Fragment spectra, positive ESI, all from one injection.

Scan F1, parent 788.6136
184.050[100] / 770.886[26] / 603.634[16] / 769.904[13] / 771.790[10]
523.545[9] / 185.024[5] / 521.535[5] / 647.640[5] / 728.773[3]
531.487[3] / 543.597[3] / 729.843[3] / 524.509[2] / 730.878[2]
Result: Tentatively the lipid PC 36:1 (C44H86NO8P, [M+H]+). (p = 0.58). RT = 67.7 min.
Fragment ions: m/z 523.545 C35H71O2+

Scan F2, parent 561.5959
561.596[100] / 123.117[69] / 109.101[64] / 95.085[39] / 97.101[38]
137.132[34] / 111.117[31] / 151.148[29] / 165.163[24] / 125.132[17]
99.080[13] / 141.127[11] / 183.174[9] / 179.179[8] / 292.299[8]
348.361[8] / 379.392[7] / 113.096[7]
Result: Best ion formula, uncertain: C39H77O+. (p = 0.57). RT = 67.8 min.
Fragment ions: m/z 561.596 C39H77O+ precursor; m/z 379.392 C26H51O+ (C13H26 lost); m/z 183.174 C12H23O+; m/z 179.179 C13H23+; m/z 165.163 C12H21+; m/z 151.148 C11H19+; m/z 141.127 C9H17O+; m/z 137.132 C10H17+; m/z 125.132 C9H17+; m/z 123.117 C9H15+; m/z 113.096 C7H13O+; m/z 111.117 C8H15+; m/z 109.101 C8H13+; m/z 99.080 C6H11O+; m/z 97.101 C7H13+; m/z 95.085 C7H11+
Possible structures for C39H76O [M+H]+ (probability): nonatriacont-30-en-2-one, CCCCCCCCC=CCCCCCCCCCCCCCCCCCCCCCCCCCCCC(C)=O 0.35; none of these 0.65

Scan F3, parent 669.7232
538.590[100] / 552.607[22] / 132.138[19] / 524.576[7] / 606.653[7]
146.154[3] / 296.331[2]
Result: Likely inorganic or metal-containing ion. A better scan would help confirm this. (p = 0.78). RT = 67.8 min

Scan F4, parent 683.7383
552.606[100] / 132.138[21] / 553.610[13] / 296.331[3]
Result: Likely inorganic or metal-containing ion. (p = 0.80). RT = 68.0 min

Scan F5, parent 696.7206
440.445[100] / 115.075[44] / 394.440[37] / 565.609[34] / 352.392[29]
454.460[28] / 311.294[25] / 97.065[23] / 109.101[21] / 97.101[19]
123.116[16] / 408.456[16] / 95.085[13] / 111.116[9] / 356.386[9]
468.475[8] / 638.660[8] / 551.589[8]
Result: By mass alone: 123.116 C9H15+, 111.116 C8H15+, 109.101 C8H13+, 97.101 C7H13+, 95.085 C7H11+. Formula candidates: C45H94NO3+ 0.44. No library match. RT = 68.0 min

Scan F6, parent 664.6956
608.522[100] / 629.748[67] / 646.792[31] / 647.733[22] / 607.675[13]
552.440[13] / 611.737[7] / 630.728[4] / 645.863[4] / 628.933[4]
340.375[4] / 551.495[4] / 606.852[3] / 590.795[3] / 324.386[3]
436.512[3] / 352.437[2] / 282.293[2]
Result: Best ion formula, uncertain: C44H90NO2+. A better scan would help confirm this. Some main peaks are unassigned, so the spectrum may be mixed. RT = 68.0 min

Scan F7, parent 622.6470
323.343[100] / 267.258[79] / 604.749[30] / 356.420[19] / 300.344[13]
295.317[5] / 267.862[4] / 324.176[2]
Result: Best ion formula, uncertain: C41H84NO2+. A better scan would help confirm this. Some main peaks are unassigned, so the spectrum may be mixed. RT = 68.0 min

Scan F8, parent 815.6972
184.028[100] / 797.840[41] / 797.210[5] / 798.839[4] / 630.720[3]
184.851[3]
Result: Tentatively the lipid SM 42:1;O2 (C47H96N2O6P, [M]+). A better scan would help confirm this. (p = 0.66). RT = 68.1 min

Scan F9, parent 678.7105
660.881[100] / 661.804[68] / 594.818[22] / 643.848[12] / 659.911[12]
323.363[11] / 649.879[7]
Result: Likely inorganic or metal-containing ion. A better scan would help confirm this. (p = 0.76). RT = 68.1 min

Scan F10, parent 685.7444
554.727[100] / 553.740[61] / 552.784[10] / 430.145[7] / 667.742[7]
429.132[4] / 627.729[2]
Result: Likely inorganic or metal-containing ion. A better scan would help confirm this. (p = 0.78). RT = 68.2 min

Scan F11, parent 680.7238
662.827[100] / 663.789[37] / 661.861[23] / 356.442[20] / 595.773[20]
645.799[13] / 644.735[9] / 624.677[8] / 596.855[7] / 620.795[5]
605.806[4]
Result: Likely inorganic or metal-containing ion. A better scan would help confirm this. (p = 0.77). RT = 68.3 min

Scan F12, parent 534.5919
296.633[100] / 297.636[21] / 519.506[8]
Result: Best ion formula, uncertain: C37H76N+. A better scan would help confirm this. RT = 68.3 min

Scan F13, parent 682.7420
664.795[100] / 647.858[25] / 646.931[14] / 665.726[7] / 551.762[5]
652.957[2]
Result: Likely inorganic or metal-containing ion. A better scan would help confirm this. (p = 0.74). RT = 68.4 min

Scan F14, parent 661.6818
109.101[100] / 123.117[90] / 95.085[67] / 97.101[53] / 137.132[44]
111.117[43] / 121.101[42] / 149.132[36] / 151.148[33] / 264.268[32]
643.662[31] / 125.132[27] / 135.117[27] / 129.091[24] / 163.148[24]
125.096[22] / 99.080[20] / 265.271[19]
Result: By mass alone: 163.148 C12H19+, 151.148 C11H19+, 149.132 C11H17+, 137.132 C10H17+, 135.117 C10H15+, 125.132 C9H17+, 123.117 C9H15+, 121.101 C9H13+, 111.117 C8H15+, 109.101 C8H13+, 97.101 C7H13+, 95.085 C7H11+. Formula candidates: C45H89O2+ 0.46. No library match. RT = 68.4 min

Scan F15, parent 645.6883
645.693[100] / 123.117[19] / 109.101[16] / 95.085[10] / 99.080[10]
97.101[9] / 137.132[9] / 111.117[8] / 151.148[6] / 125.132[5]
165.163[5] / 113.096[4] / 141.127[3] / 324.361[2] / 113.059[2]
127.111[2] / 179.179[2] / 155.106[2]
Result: Best ion formula, uncertain: C45H89O+. (p = 0.56). RT = 68.5 min.
Fragment ions: m/z 645.693 C45H89O+ precursor; m/z 179.179 C13H23+; m/z 165.163 C12H21+; m/z 151.148 C11H19+; m/z 141.127 C9H17O+; m/z 137.132 C10H17+; m/z 127.111 C8H15O+; m/z 125.132 C9H17+; m/z 123.117 C9H15+; m/z 113.096 C7H13O+; m/z 111.117 C8H15+; m/z 109.101 C8H13+; m/z 99.080 C6H11O+; m/z 97.101 C7H13+; m/z 95.085 C7H11+

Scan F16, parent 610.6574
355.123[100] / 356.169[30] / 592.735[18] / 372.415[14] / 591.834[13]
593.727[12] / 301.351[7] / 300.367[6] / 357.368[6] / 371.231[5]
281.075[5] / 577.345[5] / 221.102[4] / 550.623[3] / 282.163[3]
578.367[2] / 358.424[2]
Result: Likely siloxane background ion. A better scan would help confirm this. (p = 0.93). RT = 68.6 min

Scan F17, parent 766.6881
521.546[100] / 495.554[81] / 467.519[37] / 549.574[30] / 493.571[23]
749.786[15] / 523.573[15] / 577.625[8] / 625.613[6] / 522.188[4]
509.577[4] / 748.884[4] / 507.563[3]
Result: The ion is C47H92NO6+. A better scan would help confirm this. RT = 68.7 min

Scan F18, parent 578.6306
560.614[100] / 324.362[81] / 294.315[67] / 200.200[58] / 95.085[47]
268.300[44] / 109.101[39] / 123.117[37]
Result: Likely inorganic or metal-containing ion. A better scan would help confirm this. (p = 0.68). RT = 68.7 min

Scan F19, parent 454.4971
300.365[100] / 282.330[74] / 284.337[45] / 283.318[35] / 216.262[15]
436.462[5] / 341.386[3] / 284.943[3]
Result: Best ion formula, uncertain: C30H64NO+. RT = 68.8 min

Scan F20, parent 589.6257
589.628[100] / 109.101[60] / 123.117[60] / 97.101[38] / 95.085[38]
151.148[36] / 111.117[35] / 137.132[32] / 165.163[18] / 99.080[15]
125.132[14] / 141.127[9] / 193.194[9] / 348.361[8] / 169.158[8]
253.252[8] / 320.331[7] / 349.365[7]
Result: Best ion formula, uncertain: C41H81O+. (p = 0.52). RT = 68.9 min.
Fragment ions: m/z 589.628 C41H81O+ precursor; m/z 253.252 C17H33O+; m/z 193.194 C14H25+; m/z 169.158 C11H21O+; m/z 165.163 C12H21+; m/z 151.148 C11H19+; m/z 141.127 C9H17O+; m/z 137.132 C10H17+; m/z 125.132 C9H17+; m/z 123.117 C9H15+; m/z 111.117 C8H15+; m/z 109.101 C8H13+; m/z 99.080 C6H11O+; m/z 97.101 C7H13+; m/z 95.085 C7H11+

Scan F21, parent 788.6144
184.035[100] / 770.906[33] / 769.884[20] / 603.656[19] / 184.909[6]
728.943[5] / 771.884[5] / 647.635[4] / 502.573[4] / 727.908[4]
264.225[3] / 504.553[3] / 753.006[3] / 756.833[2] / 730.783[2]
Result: Best ion formula, uncertain: C44H87NO8P+. RT = 68.9 min

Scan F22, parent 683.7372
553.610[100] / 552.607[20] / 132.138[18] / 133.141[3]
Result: Likely inorganic or metal-containing ion. A better scan would help confirm this. (p = 0.77). RT = 69.0 min

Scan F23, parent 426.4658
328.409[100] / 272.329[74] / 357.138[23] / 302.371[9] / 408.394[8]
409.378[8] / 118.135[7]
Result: The ion is C28H60NO+. A better scan would help confirm this. RT = 69.1 min

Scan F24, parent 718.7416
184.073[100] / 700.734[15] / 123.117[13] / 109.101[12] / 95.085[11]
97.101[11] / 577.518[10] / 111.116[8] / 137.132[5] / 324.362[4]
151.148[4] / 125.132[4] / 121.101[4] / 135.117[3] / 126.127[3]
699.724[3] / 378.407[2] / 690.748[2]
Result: Losses from the precursor: H2O to 700.734. By mass alone: 137.132 C10H17+, 123.117 C9H15+, 111.116 C8H15+, 109.101 C8H13+, 97.101 C7H13+, 95.085 C7H11+. Formula: undetermined. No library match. RT = 69.1 min

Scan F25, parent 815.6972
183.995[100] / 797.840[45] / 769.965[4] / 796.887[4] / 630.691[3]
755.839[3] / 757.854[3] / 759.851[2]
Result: Best ion formula, uncertain: C47H96N2O6P+. RT = 69.1 min

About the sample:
Sample origin: Homo sapiens
Mass spectrometer: LTQ Orbitrap Velos
Study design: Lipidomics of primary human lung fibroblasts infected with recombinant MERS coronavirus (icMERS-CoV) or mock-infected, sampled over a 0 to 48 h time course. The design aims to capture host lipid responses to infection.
Sample metadata: method: lipidomics LC-MS/MS, HSST3 column, positive mode; material: primary lung fibroblasts; time: 36 h; treatment: mock infection (control)
Data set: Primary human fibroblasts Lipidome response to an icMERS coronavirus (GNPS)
Keywords: omics, lipidomics, MERS-CoV, CoronaMassKB
Accession: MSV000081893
